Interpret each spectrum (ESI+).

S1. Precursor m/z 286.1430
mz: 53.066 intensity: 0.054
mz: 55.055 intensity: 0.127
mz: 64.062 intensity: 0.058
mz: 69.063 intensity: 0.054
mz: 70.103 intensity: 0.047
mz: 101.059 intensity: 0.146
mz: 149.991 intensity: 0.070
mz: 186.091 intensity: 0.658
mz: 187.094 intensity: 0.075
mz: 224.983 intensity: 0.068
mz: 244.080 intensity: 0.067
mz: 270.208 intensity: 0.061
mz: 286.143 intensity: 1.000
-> Likely formula C17H19NO3 ([M+H]+, ion C17H20NO3+). A better scan would help confirm this. Elutes at 2.2 min.
Assigned peaks: 286.143 C17H20NO3+ precursor; 186.091 C12H12NO+; 101.059 C5H9O2+; 55.055 C4H7+

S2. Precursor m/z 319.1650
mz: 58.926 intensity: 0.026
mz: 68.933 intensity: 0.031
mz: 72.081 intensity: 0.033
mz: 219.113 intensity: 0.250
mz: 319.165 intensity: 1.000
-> Ion formula probably C17H23N2O4+. A better scan would help confirm this. Elutes at 2.2 min.
Assigned peaks: 319.165 C17H23N2O4+ precursor; 219.113 C12H15N2O2+; 72.081 C4H10N+

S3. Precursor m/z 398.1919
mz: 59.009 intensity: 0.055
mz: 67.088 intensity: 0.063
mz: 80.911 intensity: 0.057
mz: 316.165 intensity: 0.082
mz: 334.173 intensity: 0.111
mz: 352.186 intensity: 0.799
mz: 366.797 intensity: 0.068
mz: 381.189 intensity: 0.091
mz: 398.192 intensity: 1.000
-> Neutral losses: CH2O2 to 352.186. Ranked ion formulas (unconfirmed): C18H28N3O7+ (65% of fragment height). Top candidate: [M+H]+ of C18H27N3O7. Under C18H28N3O7+: fragment formulas: 352.186 C17H26N3O5+, 316.165 C17H22N3O3+. Elutes at 2.2 min.

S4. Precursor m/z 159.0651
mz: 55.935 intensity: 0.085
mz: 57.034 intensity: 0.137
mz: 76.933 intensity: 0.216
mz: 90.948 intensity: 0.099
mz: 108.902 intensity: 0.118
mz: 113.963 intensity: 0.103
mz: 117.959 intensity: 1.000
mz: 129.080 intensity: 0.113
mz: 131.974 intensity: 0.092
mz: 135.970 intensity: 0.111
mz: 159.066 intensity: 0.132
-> Reads as inorganic or metal-containing ion. A better scan would help confirm this. Elutes at 2.2 min.

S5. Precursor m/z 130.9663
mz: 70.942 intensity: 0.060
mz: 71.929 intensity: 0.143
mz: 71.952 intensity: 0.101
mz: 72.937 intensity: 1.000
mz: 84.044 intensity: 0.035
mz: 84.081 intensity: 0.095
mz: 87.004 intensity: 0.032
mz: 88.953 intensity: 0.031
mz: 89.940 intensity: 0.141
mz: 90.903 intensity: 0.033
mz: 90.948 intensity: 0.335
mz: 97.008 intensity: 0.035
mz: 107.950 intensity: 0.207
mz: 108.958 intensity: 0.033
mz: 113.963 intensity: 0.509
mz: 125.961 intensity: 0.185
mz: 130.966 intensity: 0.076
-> Reads as inorganic or metal-containing ion. Elutes at 2.3 min.

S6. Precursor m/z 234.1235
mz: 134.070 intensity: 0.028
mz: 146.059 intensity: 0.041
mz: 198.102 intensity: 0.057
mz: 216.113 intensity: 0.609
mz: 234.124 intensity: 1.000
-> Ion formula probably C12H16N3O2+. Elutes at 2.3 min.
Assigned peaks: 234.124 C12H16N3O2+ precursor; 216.113 C12H14N3O+ (H2O lost); 198.102 C12H12N3+ (2 H2O lost); 146.059 C9H8NO+ (C3H8N2O lost); 134.070 C7H8N3+

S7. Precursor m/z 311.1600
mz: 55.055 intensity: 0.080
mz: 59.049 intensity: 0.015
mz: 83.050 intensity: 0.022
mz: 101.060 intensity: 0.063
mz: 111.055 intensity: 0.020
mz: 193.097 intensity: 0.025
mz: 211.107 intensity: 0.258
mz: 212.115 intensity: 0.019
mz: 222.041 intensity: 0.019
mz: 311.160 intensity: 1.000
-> Ion formula probably C15H23N2O5+. A better scan would help confirm this. Elutes at 2.3 min.
Assigned peaks: 311.160 C15H23N2O5+ precursor; 211.107 C10H15N2O3+; 193.097 C10H13N2O2+; 111.055 C5H7N2O+; 101.060 C5H9O2+; 83.050 C5H7O+; 59.049 C3H7O+; 55.055 C4H7+

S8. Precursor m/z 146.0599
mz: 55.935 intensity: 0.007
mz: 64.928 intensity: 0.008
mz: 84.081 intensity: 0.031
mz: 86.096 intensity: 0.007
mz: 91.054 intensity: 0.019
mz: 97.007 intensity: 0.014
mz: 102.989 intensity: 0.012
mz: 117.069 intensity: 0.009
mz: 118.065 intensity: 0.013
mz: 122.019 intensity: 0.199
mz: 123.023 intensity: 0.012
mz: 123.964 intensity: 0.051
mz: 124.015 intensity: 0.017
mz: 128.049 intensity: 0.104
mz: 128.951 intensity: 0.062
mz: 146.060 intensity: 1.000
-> Ion formula C9H8NO+; adduct and structure open. Elutes at 2.3 min.

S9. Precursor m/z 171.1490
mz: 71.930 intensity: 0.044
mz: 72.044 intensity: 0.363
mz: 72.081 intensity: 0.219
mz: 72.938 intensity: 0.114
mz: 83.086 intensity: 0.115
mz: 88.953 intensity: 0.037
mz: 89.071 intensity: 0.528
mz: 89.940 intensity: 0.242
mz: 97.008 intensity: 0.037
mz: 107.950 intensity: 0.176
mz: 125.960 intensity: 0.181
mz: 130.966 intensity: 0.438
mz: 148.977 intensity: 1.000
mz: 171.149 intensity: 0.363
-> Ion formula probably C9H19N2O+. Some main peaks are unassigned, so the spectrum may be mixed. Elutes at 2.3 min.

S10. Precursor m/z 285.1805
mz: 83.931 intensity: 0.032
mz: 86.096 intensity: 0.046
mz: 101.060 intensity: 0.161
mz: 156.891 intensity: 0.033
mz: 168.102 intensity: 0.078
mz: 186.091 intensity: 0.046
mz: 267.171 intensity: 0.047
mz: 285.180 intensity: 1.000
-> Likely formula C14H24N2O4 ([M+H]+, ion C14H25N2O4+). A better scan would help confirm this. Elutes at 2.3 min.
Assigned peaks: 285.180 C14H25N2O4+ precursor; 186.091 C12H12NO+ (C2H13NO3 lost); 168.102 C9H14NO2+; 101.060 C5H9O2+; 86.096 C5H12N+

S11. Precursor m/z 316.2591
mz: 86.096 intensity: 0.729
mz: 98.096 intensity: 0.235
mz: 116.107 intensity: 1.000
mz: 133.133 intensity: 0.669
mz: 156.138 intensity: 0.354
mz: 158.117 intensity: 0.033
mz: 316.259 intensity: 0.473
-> Ranked ion formulas (unconfirmed): C16H34N3O3+ (93% of fragment height). Top candidate: [M+H]+ of C16H33N3O3. Under C16H34N3O3+: assigned ions: 156.138 C9H18NO+, 133.133 C6H17N2O+, 116.107 C6H14NO+, 98.096 C6H12N+, 86.096 C5H12N+. Elutes at 2.3 min.

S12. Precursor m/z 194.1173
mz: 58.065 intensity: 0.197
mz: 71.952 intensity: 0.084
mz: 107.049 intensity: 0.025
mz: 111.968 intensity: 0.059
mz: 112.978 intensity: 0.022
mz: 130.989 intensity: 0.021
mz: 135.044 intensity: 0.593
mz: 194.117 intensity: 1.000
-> Tentatively (4-carboxyphenyl)methyl-trimethylazanium, C[N+](C)(C)Cc1ccc(C(=O)O)cc1 (C11H16NO2, [M]+). Elutes at 2.3 min.
Assigned peaks: 194.117 C11H16NO2+ precursor; 135.044 C8H7O2+ (C3H9N lost); 107.049 C7H7O+ (C4H9NO lost); 58.065 C3H8N+
Candidates for C11H16NO2 [M]+, with the chance of each: 0.57 (4-carboxyphenyl)methyl-trimethylazanium, C[N+](C)(C)Cc1ccc(C(=O)O)cc1; 0.06 (3-carboxyphenyl)methyl-trimethylazanium, C[N+](C)(C)Cc1cccc(C(=O)O)c1; 0.37 other

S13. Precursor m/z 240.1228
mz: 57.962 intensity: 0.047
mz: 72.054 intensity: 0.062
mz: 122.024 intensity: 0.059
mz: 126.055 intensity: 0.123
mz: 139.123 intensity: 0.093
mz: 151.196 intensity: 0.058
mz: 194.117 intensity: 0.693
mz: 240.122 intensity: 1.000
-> Ion formula probably C12H18NO4+. Elutes at 2.4 min.
Assigned peaks: 240.122 C12H18NO4+ precursor; 194.117 C11H16NO2+ (CH2O2 lost); 126.055 C6H8NO2+; 122.024 C6H4NO2+

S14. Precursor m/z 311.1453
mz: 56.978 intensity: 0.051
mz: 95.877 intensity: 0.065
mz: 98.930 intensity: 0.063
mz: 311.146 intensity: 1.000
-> Ion formula probably C14H24NaO6+. Another ion of the same compound would help confirm this. Elutes at 2.4 min.

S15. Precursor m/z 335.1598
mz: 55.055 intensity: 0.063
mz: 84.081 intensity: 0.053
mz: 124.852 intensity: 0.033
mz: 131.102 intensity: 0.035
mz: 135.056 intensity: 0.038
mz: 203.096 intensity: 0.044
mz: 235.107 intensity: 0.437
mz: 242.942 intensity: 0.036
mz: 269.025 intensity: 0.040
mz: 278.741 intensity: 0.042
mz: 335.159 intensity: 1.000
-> Likely formula C17H22N2O5 ([M+H]+, ion C17H23N2O5+). A better scan would help confirm this. Elutes at 2.4 min.
Assigned peaks: 335.159 C17H23N2O5+ precursor; 235.107 C12H15N2O3+; 135.056 C7H7N2O+; 84.081 C5H10N+; 55.055 C4H7+

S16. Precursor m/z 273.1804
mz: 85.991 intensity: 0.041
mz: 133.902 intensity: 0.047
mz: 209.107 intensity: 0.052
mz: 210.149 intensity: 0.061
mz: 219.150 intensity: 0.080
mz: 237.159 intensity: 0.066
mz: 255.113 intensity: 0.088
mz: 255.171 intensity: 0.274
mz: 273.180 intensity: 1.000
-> Ion formula probably C13H25N2O4+. A better scan would help confirm this. Elutes at 2.4 min.
Assigned peaks: 273.180 C13H25N2O4+ precursor; 255.171 C13H23N2O3+ (H2O lost); 237.159 C13H21N2O2+ (2 H2O lost); 210.149 C12H20NO2+ (CH5NO2 lost)

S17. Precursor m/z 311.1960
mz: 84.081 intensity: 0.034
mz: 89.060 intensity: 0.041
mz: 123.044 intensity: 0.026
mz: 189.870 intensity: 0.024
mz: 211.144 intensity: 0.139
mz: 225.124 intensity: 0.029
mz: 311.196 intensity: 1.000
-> Likely formula C16H26N2O4 ([M+H]+, ion C16H27N2O4+). Elutes at 2.4 min.
Assigned peaks: 311.196 C16H27N2O4+ precursor; 225.124 C11H17N2O3+ (C5H10O lost); 211.144 C11H19N2O2+; 123.044 C7H7O2+; 84.081 C5H10N+

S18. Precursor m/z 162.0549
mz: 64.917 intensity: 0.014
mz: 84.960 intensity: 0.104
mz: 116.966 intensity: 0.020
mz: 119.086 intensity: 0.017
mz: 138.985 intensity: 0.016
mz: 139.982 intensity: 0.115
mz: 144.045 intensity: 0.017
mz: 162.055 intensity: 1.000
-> Probably not a sample metabolite as such: magnesium adduct ion, MgC3H12N3OS+. Elutes at 2.5 min.

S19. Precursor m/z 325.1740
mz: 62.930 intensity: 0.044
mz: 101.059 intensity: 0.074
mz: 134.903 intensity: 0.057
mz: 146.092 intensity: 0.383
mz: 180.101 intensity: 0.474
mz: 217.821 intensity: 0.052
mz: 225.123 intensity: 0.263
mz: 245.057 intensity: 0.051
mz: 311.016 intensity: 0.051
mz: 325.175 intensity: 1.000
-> Ion formula probably C16H25N2O5+. A better scan would help confirm this. Elutes at 2.5 min.
Assigned peaks: 325.175 C16H25N2O5+ precursor; 225.123 C11H17N2O3+; 180.101 C10H14NO2+; 101.059 C5H9O2+

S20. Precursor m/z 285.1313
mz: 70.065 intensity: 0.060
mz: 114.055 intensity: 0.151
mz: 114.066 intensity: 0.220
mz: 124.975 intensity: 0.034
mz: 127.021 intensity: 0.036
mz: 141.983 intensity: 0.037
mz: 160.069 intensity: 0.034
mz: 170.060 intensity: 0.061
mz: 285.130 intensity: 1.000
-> Fragments with one fitting formula: 114.066 C4H8N3O+, 114.055 C5H8NO2+, 70.065 C4H8N+. Elutes at 2.5 min.

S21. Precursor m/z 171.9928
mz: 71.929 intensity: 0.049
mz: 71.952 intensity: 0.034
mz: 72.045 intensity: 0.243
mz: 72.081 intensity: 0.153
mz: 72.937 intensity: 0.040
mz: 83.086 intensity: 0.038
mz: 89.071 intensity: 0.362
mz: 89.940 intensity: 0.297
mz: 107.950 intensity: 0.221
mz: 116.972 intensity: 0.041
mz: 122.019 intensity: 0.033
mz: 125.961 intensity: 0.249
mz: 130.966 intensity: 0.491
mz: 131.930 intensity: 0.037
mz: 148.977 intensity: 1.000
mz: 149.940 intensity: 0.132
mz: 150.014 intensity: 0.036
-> Reads as inorganic or metal-containing ion. Elutes at 2.5 min.

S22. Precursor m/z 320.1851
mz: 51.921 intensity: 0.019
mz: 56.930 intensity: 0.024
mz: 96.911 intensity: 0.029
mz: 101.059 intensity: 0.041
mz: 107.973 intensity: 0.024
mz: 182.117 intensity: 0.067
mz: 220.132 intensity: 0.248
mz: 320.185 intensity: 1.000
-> Likely formula C18H25NO4 ([M+H]+, ion C18H26NO4+). A better scan would help confirm this. Elutes at 2.5 min.
Assigned peaks: 320.185 C18H26NO4+ precursor; 220.132 C13H18NO2+; 182.117 C10H16NO2+; 101.059 C5H9O2+

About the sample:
Organism: Rattus norvegicus
MS platform: Q Exactive
Sample: setting: site MI; extract: 50% MeOH; material: cecum; method: C18 reverse phase, positive mode, Q Exactive
Data set: CMI - SEED - Cecum Metabolomics
Keywords: rat, cecum, SEED, CMI
Repository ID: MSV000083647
